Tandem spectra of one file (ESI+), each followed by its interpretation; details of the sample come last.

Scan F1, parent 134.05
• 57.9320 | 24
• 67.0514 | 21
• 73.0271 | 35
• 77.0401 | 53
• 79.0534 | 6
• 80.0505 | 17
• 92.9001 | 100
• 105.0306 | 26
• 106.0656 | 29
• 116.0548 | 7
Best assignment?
Likely inorganic or metal-containing ion. This scan alone may not settle the call. It comes off at 5.8 min.

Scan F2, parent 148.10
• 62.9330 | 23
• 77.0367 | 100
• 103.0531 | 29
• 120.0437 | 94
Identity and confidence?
Likely inorganic or metal-containing ion. This scan alone may not settle the call. It comes off at 5.8 min.

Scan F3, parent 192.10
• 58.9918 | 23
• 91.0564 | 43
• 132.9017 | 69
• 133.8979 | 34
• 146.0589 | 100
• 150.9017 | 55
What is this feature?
Likely inorganic or metal-containing ion. This scan alone may not settle the call. It comes off at 5.8 min.

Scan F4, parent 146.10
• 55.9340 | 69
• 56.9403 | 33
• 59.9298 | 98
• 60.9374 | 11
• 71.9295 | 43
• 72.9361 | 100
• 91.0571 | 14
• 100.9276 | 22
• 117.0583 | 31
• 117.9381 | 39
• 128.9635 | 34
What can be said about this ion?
Likely inorganic or metal-containing ion. It comes off at 5.8 min.

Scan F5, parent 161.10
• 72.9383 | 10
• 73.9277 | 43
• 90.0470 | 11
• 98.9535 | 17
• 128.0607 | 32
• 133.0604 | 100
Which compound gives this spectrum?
Likely inorganic or metal-containing ion. This scan alone may not settle the call. It comes off at 5.8 min.

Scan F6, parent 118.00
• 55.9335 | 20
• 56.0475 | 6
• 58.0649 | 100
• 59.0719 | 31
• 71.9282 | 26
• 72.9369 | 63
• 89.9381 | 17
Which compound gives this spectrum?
Likely inorganic or metal-containing ion. It comes off at 5.8 min.

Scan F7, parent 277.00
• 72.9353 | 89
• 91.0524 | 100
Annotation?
Likely inorganic or metal-containing ion. This scan alone may not settle the call. It comes off at 5.8 min.

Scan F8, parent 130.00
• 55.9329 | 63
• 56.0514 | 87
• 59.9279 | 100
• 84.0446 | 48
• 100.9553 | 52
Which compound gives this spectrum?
Likely inorganic or metal-containing ion. It comes off at 5.8 min.

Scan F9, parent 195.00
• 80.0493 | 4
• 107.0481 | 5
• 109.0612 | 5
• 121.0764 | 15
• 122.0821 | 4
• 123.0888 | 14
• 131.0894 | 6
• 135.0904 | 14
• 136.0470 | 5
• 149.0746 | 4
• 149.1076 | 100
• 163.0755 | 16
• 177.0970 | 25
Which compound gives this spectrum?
Unassigned. It comes off at 5.8 min.

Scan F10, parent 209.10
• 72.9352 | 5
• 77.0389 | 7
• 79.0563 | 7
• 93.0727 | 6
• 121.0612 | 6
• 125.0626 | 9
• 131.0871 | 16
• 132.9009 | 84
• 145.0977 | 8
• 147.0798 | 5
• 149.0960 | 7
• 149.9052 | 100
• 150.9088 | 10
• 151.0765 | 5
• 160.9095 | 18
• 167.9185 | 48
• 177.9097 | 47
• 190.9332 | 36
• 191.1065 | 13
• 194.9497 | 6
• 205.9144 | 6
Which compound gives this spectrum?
Likely inorganic or metal-containing ion. It comes off at 5.8 min.

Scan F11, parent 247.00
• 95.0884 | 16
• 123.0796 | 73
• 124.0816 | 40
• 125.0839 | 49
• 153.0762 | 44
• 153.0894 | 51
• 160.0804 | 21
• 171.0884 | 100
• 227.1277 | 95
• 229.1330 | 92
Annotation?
Likely inorganic or metal-containing ion. This scan alone may not settle the call. It comes off at 5.8 min.

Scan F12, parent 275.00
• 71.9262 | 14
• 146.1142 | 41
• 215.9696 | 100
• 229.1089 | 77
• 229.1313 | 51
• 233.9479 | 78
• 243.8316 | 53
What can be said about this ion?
Likely inorganic or metal-containing ion. This scan alone may not settle the call. It comes off at 5.8 min.

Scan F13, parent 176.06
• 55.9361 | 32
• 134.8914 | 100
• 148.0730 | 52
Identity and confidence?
Likely inorganic or metal-containing ion. This scan alone may not settle the call. It comes off at 5.8 min.

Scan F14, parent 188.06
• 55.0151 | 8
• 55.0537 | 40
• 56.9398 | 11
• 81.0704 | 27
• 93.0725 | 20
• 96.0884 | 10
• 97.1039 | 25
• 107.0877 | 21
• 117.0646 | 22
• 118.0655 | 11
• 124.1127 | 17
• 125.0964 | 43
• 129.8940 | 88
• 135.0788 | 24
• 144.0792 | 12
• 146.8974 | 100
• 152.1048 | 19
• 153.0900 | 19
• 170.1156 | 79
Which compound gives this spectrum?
Likely inorganic or metal-containing ion. This scan alone may not settle the call. It comes off at 5.8 min.

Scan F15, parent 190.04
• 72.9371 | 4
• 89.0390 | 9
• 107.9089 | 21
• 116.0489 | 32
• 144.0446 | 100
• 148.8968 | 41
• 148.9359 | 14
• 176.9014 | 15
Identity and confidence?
Likely inorganic or metal-containing ion. This scan alone may not settle the call. It comes off at 5.8 min.

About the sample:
Organism or sample type: Mus musculus
MS platform: ABI Sciex 5600 TripleTOF
Preparation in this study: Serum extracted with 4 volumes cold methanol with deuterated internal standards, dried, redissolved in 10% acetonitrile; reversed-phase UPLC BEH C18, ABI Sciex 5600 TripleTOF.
Genotype: Ahr heterozygous (Ahr+/-)
Material: serum
Treatment: none (chow diet)
This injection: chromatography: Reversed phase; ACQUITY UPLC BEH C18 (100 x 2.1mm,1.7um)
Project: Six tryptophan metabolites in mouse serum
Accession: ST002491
